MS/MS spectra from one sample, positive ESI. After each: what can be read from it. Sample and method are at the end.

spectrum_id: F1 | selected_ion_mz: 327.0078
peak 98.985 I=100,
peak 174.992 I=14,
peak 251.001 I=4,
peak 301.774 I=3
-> Ion formula probably C9H19Cl3O4P+. Class: Organic phosphoric acids and derivatives. tR 716 s. Energy setting: 40.
Structure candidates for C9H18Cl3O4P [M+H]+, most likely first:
Tris(1-chloro-2-propyl)phosphate, CC(CCl)OP(=O)(OC(C)CCl)OC(C)CCl 0.30
Tris(2-chloropropyl) phosphate, CC(Cl)COP(=O)(OCC(C)Cl)OCC(C)Cl 0.04
none of these 0.66
Peak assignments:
174.992 C3H9ClO4P+

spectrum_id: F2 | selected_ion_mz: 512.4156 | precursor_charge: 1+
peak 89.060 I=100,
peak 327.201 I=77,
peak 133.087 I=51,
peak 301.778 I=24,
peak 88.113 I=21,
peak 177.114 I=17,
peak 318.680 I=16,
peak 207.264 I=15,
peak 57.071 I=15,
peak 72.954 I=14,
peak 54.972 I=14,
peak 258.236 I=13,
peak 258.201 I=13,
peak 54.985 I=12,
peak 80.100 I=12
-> Ion formula probably C26H58NO8+. The call may need more than this one scan. tR 715 s. Energy setting: 40.
Peak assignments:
258.236 C19H30+•
177.114 C8H17O4+
133.087 C6H13O3+
89.060 C4H9O2+
57.071 C4H9+

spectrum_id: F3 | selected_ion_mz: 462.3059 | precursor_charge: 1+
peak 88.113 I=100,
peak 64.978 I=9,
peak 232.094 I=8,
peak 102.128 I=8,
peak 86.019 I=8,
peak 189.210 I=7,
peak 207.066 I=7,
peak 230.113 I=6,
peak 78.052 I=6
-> Small ions: 102.128 C6H16N+, 88.113 C5H14N+. No formula scored well. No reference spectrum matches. tR 713 s. Energy setting: 40.

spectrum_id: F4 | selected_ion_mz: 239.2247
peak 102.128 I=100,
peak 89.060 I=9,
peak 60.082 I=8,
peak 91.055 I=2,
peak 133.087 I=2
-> Small ions: 102.128 C6H16N+. No formula scored well. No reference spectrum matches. tR 713 s. Energy setting: 40.

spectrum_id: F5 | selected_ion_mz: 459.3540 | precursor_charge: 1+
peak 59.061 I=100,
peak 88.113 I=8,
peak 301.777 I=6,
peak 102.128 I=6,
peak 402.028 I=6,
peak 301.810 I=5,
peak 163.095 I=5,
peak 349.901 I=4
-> Small ions: 102.128 C6H16N+, 88.113 C5H14N+, 59.061 C2H7N2+. Formula candidates: C23H47N4O5+, score 0.41. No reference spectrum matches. tR 712 s. Energy setting: 40.

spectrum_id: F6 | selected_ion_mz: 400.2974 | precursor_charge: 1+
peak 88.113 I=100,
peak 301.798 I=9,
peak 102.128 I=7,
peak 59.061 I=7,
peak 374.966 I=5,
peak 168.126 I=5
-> Small ions: 102.128 C6H16N+, 88.113 C5H14N+, 59.061 C2H7N2+. No formula scored well. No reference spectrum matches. tR 713 s. Energy setting: 40.

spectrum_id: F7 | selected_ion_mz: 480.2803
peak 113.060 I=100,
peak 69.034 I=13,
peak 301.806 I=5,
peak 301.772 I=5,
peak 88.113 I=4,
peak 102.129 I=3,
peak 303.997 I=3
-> [M+NH4]+ of C22H38O10; best candidate, uncertain: C=C(C)C(=O)OCCOCCOCCOCCOCCOCCOCCOC(=O)C(=C)C. Class: Carboxylic acids and derivatives. tR 714 s. Energy setting: 40.
Structure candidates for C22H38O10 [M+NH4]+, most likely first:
C=C(C)C(=O)OCCOCCOCCOCCOCCOCCOCCOC(=O)C(=C)C 0.55
none of these 0.45
Peak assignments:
113.060 C6H9O2+
69.034 C4H5O+

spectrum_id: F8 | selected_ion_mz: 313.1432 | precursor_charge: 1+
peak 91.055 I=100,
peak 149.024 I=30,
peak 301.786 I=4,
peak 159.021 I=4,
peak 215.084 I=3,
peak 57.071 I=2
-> [M+H]+ of C19H20O4; probably Benzyl butyl phthalate, CCCCOC(=O)c1ccccc1C(=O)OCc1ccccc1 or a near isomer. Class: Benzene and substituted derivatives. tR 713 s. Energy setting: 40.
Structure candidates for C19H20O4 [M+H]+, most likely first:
Benzyl butyl phthalate, CCCCOC(=O)c1ccccc1C(=O)OCc1ccccc1 0.82
none of these 0.18
Peak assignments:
149.024 C8H5O3+
91.055 C7H7+

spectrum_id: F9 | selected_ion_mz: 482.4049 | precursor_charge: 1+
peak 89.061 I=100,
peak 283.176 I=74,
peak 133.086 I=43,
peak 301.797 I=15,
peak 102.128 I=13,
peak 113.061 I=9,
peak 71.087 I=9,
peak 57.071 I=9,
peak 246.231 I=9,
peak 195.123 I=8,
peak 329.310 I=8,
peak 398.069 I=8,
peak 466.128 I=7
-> C25H56NO7+; most likely C25H52O7 as [M+NH4]+. No structure assigned. Class: Organooxygen compounds. tR 715 s. Energy setting: 40.
Structure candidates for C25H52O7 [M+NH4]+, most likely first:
CCCCCCCCCCCCCOCCOCCOCCOCCOCCOCCO 0.28
CCCCCCCCCCCC(C)OCCOCCOCCOCCOCCOCCO (in silico) 0.06
none of these 0.66
Peak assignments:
283.176 C12H27O7+
195.123 C8H19O5+
113.061 C6H9O2+
71.087 C5H11+
57.071 C4H9+

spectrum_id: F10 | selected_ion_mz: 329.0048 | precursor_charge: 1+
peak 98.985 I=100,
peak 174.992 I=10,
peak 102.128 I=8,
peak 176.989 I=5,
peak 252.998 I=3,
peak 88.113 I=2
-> Ion formula probably C9H19Cl3O4P+. Class: Organic phosphoric acids and derivatives. What was isolated is the M+2 isotope of that ion. tR 715 s. Energy setting: 40.

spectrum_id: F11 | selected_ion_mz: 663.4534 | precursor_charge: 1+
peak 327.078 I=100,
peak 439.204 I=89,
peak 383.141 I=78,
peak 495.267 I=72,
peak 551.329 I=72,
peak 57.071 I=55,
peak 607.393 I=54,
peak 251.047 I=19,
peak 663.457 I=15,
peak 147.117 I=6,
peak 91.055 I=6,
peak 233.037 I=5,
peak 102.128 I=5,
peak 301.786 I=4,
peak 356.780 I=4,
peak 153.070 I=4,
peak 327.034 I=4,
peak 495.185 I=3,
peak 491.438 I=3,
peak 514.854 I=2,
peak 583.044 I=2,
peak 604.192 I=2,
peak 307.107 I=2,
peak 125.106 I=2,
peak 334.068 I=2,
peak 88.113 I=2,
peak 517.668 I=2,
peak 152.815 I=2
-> Mass differences fit C4H8 to 607.393. Small ions: 91.055 C7H7+, 57.071 C4H9+. No formula scored well. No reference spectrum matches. tR 714 s. Energy setting: 40.

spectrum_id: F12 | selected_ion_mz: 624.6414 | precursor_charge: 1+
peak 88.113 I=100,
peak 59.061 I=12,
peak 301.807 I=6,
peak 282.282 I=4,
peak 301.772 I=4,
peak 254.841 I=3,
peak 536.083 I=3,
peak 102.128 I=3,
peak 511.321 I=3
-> Small ions: 88.113 C5H14N+, 59.061 C2H7N2+. Formula candidates: C39H82N3O2+, score 0.11. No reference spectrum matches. tR 713 s. Energy setting: 40.

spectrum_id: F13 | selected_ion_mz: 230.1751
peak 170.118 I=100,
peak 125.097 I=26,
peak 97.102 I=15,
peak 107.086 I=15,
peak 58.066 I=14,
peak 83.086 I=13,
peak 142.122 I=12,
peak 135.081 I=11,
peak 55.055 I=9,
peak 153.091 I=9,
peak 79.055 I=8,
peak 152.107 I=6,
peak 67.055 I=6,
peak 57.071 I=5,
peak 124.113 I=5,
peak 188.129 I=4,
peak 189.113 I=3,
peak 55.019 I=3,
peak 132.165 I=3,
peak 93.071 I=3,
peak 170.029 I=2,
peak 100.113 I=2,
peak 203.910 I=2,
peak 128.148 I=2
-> C12H24NO3+; most likely C12H23NO3 as [M+H]+. No structure assigned. Class: Fatty Acyls. tR 713 s. Energy setting: 40.
Peak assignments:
170.118 C9H16NO2+
153.091 C9H13O2+
152.107 C9H14NO+
135.081 C9H11O+
125.097 C8H13O+
124.113 C8H14N+
107.086 C8H11+
97.102 C7H13+
83.086 C6H11+
79.055 C6H7+
67.055 C5H7+
58.066 C3H8N+
57.071 C4H9+
55.055 C4H7+

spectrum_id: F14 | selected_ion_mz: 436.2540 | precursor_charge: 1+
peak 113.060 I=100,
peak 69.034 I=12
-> [M+NH4]+ of C20H34O9; best candidate, uncertain: C=C(C)C(=O)OCCOCCOCCOCCOCCOCCOC(=O)C(=C)C. Class: Carboxylic acids and derivatives. tR 714 s. Energy setting: 40.
Structure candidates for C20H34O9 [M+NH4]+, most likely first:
C=C(C)C(=O)OCCOCCOCCOCCOCCOCCOC(=O)C(=C)C 0.68
none of these 0.32
Peak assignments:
113.060 C6H9O2+
69.034 C4H5O+

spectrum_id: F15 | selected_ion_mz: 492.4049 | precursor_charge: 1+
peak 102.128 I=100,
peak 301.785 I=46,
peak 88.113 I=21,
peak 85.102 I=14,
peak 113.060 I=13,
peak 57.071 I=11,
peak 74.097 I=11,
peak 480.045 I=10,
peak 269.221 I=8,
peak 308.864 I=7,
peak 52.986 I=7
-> Ion formula probably C30H54NO4+. tR 713 s. Energy setting: 40.
Peak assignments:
113.060 C6H9O2+
85.102 C6H13+
57.071 C4H9+

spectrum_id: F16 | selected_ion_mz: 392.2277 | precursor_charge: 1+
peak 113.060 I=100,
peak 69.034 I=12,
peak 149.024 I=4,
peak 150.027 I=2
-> [M+NH4]+ of C18H30O8; best candidate, uncertain: C=C(C)C(=O)OCCOCCOCCOCCOCCOC(=O)C(=C)C. tR 715 s. Energy setting: 40.
Structure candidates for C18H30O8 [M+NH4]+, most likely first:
C=C(C)C(=O)OCCOCCOCCOCCOCCOC(=O)C(=C)C 0.68
none of these 0.32
Peak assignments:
149.024 C8H5O3+
113.060 C6H9O2+
69.034 C4H5O+

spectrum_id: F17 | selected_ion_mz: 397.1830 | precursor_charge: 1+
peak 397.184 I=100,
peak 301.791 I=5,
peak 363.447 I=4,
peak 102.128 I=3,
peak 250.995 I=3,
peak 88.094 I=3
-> Ion formula C18H30NaO8+; adduct and structure open. Another ion of the same compound would help confirm this. tR 713 s. Energy setting: 40.

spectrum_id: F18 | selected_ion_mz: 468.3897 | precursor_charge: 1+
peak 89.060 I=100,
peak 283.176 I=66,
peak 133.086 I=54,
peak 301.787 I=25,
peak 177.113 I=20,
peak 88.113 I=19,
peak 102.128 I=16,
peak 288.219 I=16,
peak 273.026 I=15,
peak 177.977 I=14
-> C24H54NO7+; most likely C24H50O7 as [M+NH4]+. No structure assigned. tR 714 s. Energy setting: 40.
Structure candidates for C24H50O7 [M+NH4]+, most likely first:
Hexaethylene glycol monododecyl ether, CCCCCCCCCCCCOCCOCCOCCOCCOCCOCCO 0.14
CCCCCCCCCCC(C)OCCOCCOCCOCCOCCOCCO (in silico) 0.10
CC(C)CC(C)CC(CC(C)C)OCCOCCOCCOCCOCCOCCO 0.05
none of these 0.71

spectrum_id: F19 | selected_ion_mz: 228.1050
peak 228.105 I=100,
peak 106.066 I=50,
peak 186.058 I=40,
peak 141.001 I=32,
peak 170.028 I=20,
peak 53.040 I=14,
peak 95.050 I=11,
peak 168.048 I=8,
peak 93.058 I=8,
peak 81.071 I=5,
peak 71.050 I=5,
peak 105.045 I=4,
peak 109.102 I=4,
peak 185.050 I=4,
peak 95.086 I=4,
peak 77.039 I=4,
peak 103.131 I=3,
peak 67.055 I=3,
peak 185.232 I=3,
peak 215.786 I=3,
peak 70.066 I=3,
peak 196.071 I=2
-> Likely metal adduct ion. tR 714 s. Energy setting: 40.

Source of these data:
Acquired on: Thermo Q Exactive HF hybrid Orbitrap
Run details: run type: blank
Study: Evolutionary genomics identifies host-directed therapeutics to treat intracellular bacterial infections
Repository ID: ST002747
